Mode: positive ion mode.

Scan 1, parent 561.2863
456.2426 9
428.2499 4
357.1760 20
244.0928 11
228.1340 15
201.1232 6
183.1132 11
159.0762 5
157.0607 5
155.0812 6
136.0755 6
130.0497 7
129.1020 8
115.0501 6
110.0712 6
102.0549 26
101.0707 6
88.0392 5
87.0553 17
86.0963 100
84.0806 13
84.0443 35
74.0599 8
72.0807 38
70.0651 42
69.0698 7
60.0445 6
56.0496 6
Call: Best ion formula, uncertain: C23H41N6O10+. This ion alone may not settle the call. RT = 93 s

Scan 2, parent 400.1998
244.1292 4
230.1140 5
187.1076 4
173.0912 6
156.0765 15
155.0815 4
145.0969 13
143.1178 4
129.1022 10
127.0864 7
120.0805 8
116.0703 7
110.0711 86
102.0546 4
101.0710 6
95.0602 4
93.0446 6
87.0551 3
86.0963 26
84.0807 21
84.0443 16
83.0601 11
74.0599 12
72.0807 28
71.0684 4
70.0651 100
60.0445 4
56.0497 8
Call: Low-mass fragments fit 110.0711 C5H8N3+, 86.0963 C5H12N+, 84.0807 C5H10N+, 72.0807 C4H10N+, 70.0651 C4H8N+. RT = 99 s

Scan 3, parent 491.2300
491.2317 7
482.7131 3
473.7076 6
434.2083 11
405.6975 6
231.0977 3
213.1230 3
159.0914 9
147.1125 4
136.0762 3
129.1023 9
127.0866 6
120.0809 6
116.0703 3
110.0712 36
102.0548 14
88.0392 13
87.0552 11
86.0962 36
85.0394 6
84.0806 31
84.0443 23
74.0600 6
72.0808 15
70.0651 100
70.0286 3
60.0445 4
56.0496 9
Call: Low-mass fragments fit 110.0712 C5H8N3+, 86.0962 C5H12N+, 84.0806 C5H10N+, 84.0443 C4H6NO+, 70.0651 C4H8N+. RT = 101 s

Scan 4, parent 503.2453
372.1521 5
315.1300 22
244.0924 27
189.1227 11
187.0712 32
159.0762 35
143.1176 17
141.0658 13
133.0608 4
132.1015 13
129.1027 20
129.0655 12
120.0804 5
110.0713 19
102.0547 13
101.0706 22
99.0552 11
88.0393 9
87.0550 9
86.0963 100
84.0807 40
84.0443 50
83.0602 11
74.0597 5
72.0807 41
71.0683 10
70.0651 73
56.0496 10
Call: Low-mass fragments fit 86.0963 C5H12N+, 84.0807 C5H10N+, 84.0443 C4H6NO+, 72.0807 C4H10N+, 70.0651 C4H8N+. RT = 103 s

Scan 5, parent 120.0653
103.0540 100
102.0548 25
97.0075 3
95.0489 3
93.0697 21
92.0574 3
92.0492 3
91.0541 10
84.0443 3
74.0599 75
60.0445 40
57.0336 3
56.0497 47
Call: Likely formula C4H9NO3 ([M+H]+, ion C4H10NO3+). Class: Carboxylic acids and derivatives. RT = 103 s.
Chance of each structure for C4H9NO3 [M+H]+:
  threonine, CC(O)C(N)C(=O)O: 0.29
  O=C(O)CNCCO: 0.07
  something else: 0.64

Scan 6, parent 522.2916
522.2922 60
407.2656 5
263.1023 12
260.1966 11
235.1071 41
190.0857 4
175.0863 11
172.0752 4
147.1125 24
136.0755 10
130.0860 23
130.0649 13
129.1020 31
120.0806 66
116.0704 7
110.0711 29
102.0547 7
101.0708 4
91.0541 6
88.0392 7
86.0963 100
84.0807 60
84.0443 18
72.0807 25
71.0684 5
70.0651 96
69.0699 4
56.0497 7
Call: Best ion formula, uncertain: C25H40N5O7+. RT = 132 s

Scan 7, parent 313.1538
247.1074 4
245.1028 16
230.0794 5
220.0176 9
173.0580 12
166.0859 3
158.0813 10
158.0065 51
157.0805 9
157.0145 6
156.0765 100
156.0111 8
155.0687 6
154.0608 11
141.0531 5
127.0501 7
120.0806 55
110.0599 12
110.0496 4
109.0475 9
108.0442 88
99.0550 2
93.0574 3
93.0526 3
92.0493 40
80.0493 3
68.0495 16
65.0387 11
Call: Best ion formula, uncertain: C18H21N2O3+. RT = 149 s.
Chance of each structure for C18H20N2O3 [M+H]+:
  Phe-Phe, NC(Cc1ccccc1)C(=O)NC(Cc1ccccc1)C(=O)O: 0.07
  Hostavin VSU P, CCOc1ccccc1NC(=O)C(=O)Nc1ccccc1CC: 0.03
  something else: 0.90

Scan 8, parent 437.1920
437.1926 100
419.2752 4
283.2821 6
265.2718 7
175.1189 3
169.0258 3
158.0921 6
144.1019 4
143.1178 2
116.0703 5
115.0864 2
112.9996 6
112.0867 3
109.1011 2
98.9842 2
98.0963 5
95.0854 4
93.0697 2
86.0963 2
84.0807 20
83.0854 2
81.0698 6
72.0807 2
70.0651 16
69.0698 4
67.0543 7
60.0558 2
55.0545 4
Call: Low-mass fragments fit 158.0921 C6H12N3O2+, 84.0807 C5H10N+, 81.0698 C6H9+, 70.0651 C4H8N+, 67.0543 C5H7+. RT = 171 s

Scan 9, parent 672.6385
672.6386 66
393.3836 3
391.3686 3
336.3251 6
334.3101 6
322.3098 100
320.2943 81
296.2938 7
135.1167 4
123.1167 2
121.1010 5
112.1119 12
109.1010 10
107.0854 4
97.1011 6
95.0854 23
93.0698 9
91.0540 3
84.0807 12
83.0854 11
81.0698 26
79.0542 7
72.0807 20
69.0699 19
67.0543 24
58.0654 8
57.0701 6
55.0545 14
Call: Best ion formula, uncertain: C43H82N3O2+. RT = 199 s.
Chance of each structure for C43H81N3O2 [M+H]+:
  CCCCCC=CCC=CCCCCCCCC(=O)NCCCCNCCCNC(=O)CCCCCCCC=CCCCCCCCC (in silico): 0.19
  something else: 0.81

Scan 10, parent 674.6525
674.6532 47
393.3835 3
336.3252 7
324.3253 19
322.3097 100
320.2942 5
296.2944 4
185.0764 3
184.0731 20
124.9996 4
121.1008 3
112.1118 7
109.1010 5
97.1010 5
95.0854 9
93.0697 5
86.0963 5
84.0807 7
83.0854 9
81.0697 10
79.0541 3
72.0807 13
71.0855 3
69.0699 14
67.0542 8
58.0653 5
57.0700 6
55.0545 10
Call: Ranked ion formulas (unconfirmed): C43H84N3O2+, score 0.11. Low-mass fragments fit 95.0854 C7H11+, 81.0697 C6H9+, 72.0807 C4H10N+, 69.0699 C5H9+, 55.0545 C4H7+. RT = 204 s

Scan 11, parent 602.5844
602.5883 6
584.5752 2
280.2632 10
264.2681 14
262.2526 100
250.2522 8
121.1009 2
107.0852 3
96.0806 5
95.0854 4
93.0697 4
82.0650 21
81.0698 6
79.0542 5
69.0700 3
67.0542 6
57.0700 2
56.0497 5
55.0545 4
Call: Tentatively the lipid Cer 40:2;O2 (C40H77NO3, [M+H-H2O]+). RT = 285 s

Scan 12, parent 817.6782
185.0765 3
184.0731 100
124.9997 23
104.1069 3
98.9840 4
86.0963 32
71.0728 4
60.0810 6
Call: Low-mass fragments fit 86.0963 C5H12N+, 60.0810 C3H10N+. RT = 294 s

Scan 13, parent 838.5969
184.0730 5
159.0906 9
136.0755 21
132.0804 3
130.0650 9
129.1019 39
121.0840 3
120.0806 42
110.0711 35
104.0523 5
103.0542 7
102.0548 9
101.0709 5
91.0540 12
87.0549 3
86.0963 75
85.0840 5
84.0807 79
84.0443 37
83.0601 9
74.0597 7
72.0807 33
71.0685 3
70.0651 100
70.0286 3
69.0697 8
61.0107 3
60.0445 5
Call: Low-mass fragments fit 129.1019 C6H13N2O+, 120.0806 C8H10N+, 86.0963 C5H12N+, 84.0807 C5H10N+, 70.0651 C4H8N+. RT = 353 s

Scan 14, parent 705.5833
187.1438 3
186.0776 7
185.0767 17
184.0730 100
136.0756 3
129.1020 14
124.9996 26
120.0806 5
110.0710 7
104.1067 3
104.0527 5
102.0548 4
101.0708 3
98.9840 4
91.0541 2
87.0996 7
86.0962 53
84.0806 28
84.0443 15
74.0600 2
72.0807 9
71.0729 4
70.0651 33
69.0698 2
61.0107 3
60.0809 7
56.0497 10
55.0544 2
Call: Low-mass fragments fit 129.1020 C6H13N2O+, 86.0962 C5H12N+, 84.0806 C5H10N+, 84.0443 C4H6NO+, 70.0651 C4H8N+. RT = 353 s

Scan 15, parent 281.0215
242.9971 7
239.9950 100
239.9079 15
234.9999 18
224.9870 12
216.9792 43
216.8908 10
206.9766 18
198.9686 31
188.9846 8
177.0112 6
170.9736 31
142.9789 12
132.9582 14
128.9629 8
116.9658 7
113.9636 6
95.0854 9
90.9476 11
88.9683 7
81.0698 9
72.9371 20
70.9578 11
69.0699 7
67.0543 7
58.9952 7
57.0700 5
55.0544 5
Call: Likely inorganic or metal-containing ion. RT = 387 s

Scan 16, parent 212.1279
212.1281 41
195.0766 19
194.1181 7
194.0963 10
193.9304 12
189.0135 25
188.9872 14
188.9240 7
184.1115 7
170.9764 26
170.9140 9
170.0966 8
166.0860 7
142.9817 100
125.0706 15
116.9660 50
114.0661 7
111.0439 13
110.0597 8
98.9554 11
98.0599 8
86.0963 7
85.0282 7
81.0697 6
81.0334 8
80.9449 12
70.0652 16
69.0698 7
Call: Ion formula C11H18NO3+; adduct and structure open. This ion alone may not settle the call. Some main peaks are unassigned, so the spectrum may be mixed. RT = 436 s

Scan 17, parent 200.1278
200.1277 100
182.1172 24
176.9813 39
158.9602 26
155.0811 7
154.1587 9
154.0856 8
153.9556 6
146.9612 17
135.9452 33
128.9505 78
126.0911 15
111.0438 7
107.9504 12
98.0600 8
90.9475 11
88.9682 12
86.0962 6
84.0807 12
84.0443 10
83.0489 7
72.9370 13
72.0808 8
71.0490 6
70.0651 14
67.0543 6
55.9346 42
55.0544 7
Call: Ion formula C10H18NO3+; adduct and structure open. May be an in-source fragment. Some main peaks are unassigned, so the spectrum may be mixed. RT = 441 s

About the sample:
Organism or sample type: Mus musculus
MS platform: Q Exactive
Material: stomach tissue
Stomach position: left
Method: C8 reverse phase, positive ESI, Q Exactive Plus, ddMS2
Time: 12 days
Health: Chagas disease (infected)
Study: Mice GIMap Stomach Positive
